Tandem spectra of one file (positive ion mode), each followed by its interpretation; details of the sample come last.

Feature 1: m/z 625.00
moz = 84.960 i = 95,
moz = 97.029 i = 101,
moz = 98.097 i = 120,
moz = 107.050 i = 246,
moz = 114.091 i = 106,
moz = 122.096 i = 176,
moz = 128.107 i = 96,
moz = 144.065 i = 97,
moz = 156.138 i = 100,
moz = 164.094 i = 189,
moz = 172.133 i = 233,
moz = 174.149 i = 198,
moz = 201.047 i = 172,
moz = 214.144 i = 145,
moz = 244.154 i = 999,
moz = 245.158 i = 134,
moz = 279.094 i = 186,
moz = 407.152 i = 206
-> Likely inorganic or metal-containing ion. A better scan would help confirm this. (p = 0.78). Observed at 118 s.

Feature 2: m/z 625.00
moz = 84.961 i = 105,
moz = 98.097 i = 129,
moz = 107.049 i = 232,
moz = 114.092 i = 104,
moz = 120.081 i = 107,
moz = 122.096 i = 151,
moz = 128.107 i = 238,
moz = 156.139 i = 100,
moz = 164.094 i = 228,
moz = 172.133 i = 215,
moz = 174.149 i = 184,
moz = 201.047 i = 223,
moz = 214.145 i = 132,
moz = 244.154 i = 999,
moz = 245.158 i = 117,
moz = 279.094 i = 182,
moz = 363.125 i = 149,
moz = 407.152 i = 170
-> Likely inorganic or metal-containing ion. A better scan would help confirm this. (p = 0.78). Observed at 118 s.

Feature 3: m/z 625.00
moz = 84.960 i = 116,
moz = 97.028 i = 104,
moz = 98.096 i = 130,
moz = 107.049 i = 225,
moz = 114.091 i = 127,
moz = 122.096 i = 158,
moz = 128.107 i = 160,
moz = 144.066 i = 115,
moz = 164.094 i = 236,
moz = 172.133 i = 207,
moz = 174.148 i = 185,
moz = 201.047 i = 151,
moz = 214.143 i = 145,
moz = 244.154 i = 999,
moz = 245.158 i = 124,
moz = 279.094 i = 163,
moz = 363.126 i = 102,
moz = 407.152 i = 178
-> Likely inorganic or metal-containing ion. A better scan would help confirm this. (p = 0.78). Observed at 118 s.

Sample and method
Source given for the study: cover crops
Material: root exudate
Setting: hydroponic
Method: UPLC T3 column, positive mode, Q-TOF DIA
Study: CoverCrop RootExudates LCMS/MS DIA
